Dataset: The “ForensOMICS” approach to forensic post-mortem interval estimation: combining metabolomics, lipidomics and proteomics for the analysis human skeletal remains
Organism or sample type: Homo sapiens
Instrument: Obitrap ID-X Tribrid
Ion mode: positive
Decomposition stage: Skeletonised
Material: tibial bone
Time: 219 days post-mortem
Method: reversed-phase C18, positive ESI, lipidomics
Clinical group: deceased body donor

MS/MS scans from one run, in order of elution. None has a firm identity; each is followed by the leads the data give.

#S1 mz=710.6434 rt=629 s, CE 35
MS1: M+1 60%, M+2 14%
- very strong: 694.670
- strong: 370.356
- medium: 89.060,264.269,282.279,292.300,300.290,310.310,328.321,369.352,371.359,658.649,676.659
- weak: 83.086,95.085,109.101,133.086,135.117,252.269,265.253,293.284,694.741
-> Tentative composition C47H84NO3+. A better scan would help confirm this. Much of the strong signal is not assigned to this ion.

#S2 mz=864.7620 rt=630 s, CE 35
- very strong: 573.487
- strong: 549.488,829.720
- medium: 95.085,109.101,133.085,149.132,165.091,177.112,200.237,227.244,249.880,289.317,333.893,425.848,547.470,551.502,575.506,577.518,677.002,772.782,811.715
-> By mass alone: 149.132 C11H17+, 109.101 C8H13+, 95.085 C7H11+. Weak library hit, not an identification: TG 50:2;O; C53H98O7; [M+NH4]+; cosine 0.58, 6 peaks. The spectrum may be mixed.

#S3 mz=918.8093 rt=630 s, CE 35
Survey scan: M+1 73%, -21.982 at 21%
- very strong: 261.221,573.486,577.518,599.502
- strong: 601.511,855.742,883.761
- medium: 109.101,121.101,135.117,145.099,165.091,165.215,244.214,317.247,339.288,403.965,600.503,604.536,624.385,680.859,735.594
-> Likely formula C57H104O7 ([M+NH4]+, ion C57H108NO7+).

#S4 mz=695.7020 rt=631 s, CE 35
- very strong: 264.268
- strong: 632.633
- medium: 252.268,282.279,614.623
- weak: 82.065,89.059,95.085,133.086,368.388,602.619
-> Likely formula C44H87NO3 ([M+NH4]+, ion C44H91N2O3+). The spectrum may be mixed.

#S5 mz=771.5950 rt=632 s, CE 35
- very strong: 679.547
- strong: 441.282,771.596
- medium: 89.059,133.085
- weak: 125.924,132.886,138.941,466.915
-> By mass alone: 89.059 C4H9O2+. The spectrum may be mixed.

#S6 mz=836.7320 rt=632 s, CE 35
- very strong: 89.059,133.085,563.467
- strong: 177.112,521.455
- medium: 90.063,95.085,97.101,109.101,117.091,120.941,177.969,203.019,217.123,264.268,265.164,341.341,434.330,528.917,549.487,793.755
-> Tentative composition C51H98NO7+. The spectrum may be mixed.

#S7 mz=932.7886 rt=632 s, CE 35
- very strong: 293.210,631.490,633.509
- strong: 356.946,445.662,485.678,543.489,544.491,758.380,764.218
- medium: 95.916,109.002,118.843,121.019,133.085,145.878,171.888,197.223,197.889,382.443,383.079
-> The ion is C57H106NO8+. A better scan would help confirm this.

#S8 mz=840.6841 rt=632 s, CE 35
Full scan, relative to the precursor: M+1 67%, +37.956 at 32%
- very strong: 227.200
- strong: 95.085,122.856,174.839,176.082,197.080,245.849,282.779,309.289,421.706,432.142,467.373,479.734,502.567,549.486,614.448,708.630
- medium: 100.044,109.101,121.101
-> By mass alone: 121.101 C9H13+, 109.101 C8H13+, 95.085 C7H11+.

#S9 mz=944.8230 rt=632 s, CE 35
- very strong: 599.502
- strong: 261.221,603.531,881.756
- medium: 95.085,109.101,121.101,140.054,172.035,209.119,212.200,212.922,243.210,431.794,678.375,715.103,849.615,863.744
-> Likely formula C59H106O7 ([M+NH4]+, ion C59H110NO7+).

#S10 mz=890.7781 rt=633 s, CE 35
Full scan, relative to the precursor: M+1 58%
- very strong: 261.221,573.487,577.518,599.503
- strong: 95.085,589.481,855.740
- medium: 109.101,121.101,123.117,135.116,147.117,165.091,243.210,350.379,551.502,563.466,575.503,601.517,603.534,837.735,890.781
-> Losses from the precursor: H2O + NH3 to 855.740. The ion is C55H104NO7+. Class: Glycerolipids.

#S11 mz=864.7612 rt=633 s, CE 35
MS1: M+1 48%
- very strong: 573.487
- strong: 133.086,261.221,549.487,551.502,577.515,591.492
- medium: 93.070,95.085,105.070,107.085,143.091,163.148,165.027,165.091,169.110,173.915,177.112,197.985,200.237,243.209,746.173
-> The ion is C53H102NO7+. Class: Glycerolipids. A better scan would help confirm this.

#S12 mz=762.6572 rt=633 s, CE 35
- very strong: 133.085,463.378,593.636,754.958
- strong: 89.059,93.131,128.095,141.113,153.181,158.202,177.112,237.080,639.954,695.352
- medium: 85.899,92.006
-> The ion is C47H88NO6+. A better scan would help confirm this.

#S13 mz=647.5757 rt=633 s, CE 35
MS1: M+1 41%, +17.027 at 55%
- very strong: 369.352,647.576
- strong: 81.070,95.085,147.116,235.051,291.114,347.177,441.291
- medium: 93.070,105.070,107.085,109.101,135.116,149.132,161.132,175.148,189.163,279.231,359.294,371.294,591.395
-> A weak lead: CE 18:3, C45H74O2, [M+H]+. This ion alone may not settle the call.

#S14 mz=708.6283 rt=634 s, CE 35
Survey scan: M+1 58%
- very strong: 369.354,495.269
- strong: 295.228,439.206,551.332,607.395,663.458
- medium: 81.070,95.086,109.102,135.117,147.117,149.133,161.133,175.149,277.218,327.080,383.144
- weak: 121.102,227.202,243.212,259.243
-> Tentative composition C47H82NO3+. Much of the strong signal is not assigned to this ion.

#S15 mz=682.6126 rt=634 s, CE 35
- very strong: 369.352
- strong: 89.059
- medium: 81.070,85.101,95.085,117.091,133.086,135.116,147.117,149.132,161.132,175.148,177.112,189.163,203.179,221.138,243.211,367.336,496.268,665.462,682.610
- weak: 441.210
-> Likely the lipid CE 18:2;O (C45H76O3, [M+NH4]+). The spectrum may be mixed.

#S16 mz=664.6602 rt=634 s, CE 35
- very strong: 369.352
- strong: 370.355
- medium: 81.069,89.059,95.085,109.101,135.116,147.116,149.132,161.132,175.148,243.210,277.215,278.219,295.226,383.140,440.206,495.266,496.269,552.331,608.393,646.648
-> The ion is C43H86NO3+. Much of the strong signal is not assigned to this ion. The spectrum may be mixed.

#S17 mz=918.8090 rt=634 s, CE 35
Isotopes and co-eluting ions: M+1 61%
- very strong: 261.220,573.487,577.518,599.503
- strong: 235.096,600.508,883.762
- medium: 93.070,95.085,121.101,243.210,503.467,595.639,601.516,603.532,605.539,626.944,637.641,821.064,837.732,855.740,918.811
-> Tentative composition C57H108NO7+.

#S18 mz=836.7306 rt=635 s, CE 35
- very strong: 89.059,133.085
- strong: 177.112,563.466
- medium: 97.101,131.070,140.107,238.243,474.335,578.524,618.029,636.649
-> Tentative composition C51H98NO7+.

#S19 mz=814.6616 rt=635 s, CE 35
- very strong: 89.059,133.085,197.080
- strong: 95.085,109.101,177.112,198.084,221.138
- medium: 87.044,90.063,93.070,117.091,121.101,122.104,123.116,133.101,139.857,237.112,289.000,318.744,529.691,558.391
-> By mass alone: 109.101 C8H13+, 95.085 C7H11+, 89.059 C4H9O2+. Possible markers: 89.059 (polyethylene glycol unit). The spectrum may be mixed.

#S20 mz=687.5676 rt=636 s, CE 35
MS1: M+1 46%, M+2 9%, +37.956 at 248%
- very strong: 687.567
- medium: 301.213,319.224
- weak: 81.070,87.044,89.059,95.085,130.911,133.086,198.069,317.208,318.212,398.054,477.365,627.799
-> Tentative composition C45H76NaO3+.

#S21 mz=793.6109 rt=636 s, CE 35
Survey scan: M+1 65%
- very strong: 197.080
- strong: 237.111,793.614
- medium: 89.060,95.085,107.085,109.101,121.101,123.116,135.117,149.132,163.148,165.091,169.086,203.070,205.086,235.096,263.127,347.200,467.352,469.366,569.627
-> By mass alone: 121.101 C9H13+, 109.101 C8H13+, 95.085 C7H11+.

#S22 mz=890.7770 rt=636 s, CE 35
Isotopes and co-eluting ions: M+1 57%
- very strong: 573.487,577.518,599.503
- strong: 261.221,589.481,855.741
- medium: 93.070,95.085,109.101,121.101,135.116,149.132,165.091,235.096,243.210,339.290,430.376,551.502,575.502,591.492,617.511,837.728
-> Losses from the precursor: H2O + NH3 to 855.741. Likely formula C55H100O7 ([M+NH4]+, ion C55H104NO7+). Class: Glycerolipids.
